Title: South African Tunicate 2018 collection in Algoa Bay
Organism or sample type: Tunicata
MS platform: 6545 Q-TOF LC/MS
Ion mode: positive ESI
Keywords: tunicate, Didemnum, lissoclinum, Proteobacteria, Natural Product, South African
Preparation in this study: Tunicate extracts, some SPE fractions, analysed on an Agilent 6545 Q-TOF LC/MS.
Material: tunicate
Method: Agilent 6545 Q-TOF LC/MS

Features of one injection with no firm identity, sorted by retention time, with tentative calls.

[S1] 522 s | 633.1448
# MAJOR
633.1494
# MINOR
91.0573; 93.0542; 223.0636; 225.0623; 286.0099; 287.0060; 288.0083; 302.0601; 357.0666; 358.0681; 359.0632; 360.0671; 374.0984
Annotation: Small ions: 93.0542 C3H9O3+.

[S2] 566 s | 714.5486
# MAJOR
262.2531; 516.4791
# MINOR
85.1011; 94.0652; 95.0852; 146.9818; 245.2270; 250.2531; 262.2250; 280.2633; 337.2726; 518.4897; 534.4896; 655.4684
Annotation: Fragment formulas: 534.4896 C34H64NO3+, 516.4791 C34H62NO2+, 262.2531 C18H32N+, 245.2270 C18H29+. Tentatively the lipid HexCer 34:2;O3 (C40H75NO9, [M+H]+).

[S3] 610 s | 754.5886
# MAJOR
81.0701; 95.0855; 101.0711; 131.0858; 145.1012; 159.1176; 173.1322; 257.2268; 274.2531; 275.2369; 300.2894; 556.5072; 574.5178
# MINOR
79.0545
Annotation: Likely the lipid HexCer 37:3;O3 (C43H79NO9, [M+H]+).

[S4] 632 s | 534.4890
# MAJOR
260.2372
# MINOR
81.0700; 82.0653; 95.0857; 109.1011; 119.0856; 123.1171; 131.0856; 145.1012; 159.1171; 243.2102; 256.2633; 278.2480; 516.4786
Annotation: Losses from the precursor: H2O to 516.4786. Tentatively the lipid Cer 34:3;O2 (C34H63NO3, [M+H]+).

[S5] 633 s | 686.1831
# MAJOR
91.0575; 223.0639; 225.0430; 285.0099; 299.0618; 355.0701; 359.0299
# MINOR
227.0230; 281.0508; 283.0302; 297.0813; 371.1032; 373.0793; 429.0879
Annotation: Reads as siloxane background ion.

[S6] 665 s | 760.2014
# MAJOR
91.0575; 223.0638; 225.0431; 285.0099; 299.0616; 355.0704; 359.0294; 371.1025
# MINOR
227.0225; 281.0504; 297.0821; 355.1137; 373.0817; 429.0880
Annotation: Reads as siloxane background ion.

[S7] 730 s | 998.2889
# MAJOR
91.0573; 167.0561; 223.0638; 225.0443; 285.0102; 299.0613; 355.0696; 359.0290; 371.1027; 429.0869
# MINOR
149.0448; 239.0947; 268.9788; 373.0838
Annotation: Reads as siloxane background ion.

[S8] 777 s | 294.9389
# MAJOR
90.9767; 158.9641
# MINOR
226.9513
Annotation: Reads as inorganic or metal-containing ion.

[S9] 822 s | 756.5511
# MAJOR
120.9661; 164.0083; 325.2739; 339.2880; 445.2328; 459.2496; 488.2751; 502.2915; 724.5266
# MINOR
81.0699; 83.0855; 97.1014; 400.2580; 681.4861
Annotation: Losses from the precursor: CH4O to 724.5266. Best ion formula, uncertain: C40H80NNaO8P+. Likely class: Glycerophospholipids.

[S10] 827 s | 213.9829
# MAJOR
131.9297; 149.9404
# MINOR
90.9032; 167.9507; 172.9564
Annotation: Reads as inorganic or metal-containing ion.
